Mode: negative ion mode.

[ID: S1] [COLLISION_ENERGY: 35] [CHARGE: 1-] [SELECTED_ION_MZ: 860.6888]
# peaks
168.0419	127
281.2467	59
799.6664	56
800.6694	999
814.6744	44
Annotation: A weak lead: SM 42:1;O2, C47H95N2O6P, [M+HCOO]-. What was isolated is the M+1 isotope of that ion. RT = 9.2 min

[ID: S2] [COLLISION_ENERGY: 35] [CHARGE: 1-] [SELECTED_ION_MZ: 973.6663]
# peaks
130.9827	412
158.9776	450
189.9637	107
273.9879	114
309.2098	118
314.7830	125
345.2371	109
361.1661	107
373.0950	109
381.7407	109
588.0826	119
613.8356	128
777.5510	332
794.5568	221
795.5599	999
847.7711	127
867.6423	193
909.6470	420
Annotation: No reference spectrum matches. Formula: undetermined. Precursor loses CH2O2 + H2O to 909.6470. RT = 9.7 min

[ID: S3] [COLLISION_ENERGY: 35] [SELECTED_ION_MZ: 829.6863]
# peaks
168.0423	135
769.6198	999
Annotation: Best ion formula, uncertain: C52H93O7-. This scan alone may not settle the call. Some main peaks are unassigned, so the spectrum may be mixed. The spectrum may be mixed. RT = 8.4 min

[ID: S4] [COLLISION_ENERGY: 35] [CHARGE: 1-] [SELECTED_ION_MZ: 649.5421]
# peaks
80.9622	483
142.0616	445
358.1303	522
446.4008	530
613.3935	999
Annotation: Best ion formula, uncertain: C40H73O6-. This ion alone may not settle the call. Some main peaks are unassigned, so the spectrum may be mixed. RT = 7.3 min

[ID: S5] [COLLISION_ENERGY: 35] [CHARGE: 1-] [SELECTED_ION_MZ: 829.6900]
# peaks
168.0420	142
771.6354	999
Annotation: Best ion formula, uncertain: C52H93O7-. This scan alone may not settle the call. Some main peaks are unassigned, so the spectrum may be mixed. RT = 9.0 min

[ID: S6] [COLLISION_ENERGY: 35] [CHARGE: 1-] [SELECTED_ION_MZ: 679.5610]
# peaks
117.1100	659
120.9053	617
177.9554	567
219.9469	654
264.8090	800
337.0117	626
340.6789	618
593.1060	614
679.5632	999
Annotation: Reads as inorganic or metal-containing ion. RT = 8.7 min

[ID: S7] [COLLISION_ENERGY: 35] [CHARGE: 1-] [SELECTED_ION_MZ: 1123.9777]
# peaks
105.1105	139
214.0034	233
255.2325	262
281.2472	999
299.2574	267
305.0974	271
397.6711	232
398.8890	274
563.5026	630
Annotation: Best ion formula, uncertain: C70H132NaO8-. This ion alone may not settle the call. RT = 7.9 min

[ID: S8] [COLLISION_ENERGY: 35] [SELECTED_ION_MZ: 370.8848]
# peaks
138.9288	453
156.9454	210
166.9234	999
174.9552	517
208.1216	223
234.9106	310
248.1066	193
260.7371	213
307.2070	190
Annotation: Reads as inorganic or metal-containing ion. RT = 11.2 min

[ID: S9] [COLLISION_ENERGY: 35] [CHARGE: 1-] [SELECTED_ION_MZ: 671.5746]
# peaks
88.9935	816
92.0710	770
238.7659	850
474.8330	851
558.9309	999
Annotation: Reads as inorganic or metal-containing ion. RT = 9.6 min

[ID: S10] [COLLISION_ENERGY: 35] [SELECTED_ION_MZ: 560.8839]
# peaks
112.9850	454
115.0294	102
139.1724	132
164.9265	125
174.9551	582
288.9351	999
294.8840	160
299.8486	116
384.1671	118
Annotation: Reads as inorganic or metal-containing ion. RT = 11.0 min

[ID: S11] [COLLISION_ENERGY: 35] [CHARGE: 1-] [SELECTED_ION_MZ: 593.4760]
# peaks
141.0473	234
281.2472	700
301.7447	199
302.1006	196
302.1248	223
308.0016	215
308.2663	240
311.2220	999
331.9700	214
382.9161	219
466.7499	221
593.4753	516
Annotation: Best ion formula, uncertain: C36H65O6-. RT = 11.6 min

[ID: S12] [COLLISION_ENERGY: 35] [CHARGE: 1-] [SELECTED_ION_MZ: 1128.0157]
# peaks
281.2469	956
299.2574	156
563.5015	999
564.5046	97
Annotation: Best ion formula, uncertain: C72H135O8-. RT = 7.8 min.
Assigned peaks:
281.2469 = C18H33O2-
299.2574 = C18H35O3-

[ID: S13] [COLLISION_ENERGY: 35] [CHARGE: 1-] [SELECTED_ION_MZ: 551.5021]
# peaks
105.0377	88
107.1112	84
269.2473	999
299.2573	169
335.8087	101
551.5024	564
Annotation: Ion C35H67O4-, likely [M-H]- of C35H68O4; structure open. Class: Fatty Acyls. RT = 8.2 min.
Assigned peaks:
269.2473 = C17H33O2-
299.2573 = C18H35O3-
551.5024 = C35H67O4- (precursor)
Structure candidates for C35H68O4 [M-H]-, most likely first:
12-heptadecanoyloxyoctadecanoic acid, CCCCCCCCCCCCCCCCC(=O)OC(CCCCCC)CCCCCCCCCCC(=O)O 0.14
13-heptadecanoyloxyoctadecanoic acid, CCCCCCCCCCCCCCCCC(=O)OC(CCCCC)CCCCCCCCCCCC(=O)O 0.12
4-heptadecanoyloxyoctadecanoic acid, CCCCCCCCCCCCCCCCC(=O)OC(CCCCCCCCCCCCCC)CCC(=O)O 0.10
11-heptadecanoyloxyoctadecanoic acid, CCCCCCCCCCCCCCCCC(=O)OC(CCCCCCC)CCCCCCCCCC(=O)O 0.10
14-heptadecanoyloxyoctadecanoic acid, CCCCCCCCCCCCCCCCC(=O)OC(CCCC)CCCCCCCCCCCCC(=O)O 0.09
not listed 0.45

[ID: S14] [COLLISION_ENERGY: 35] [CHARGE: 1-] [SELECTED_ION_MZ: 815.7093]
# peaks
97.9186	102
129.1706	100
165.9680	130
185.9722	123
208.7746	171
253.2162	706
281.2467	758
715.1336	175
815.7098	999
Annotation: Best ion formula, uncertain: C52H95O6-. RT = 10.1 min.
Assigned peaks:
253.2162 = C16H29O2-
281.2467 = C18H33O2-
815.7098 = C52H95O6- (precursor)

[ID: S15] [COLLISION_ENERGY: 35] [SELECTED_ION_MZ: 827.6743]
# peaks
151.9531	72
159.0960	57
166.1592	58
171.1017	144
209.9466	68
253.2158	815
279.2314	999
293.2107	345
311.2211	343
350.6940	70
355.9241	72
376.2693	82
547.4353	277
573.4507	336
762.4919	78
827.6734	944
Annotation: Best ion formula, uncertain: C52H91O7-. RT = 8.3 min.
Assigned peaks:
171.1017 = C9H15O3-
253.2158 = C16H29O2-
279.2314 = C18H31O2-
293.2107 = C18H29O3-
311.2211 = C18H31O4-
547.4353 = C34H59O5-
573.4507 = C36H61O5-
827.6734 = C52H91O7- (precursor)

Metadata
Organism or sample type: Homo sapiens
Instrument: Obitrap ID-X Tribrid
Study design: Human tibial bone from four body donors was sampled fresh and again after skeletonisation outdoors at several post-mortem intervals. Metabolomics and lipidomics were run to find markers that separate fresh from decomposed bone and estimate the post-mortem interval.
This injection: clinical group: deceased body donor; decomposition stage: Skeletonised; material: tibial bone; method: HILIC, negative ESI, metabolomics; time: 872 days post-mortem
Project: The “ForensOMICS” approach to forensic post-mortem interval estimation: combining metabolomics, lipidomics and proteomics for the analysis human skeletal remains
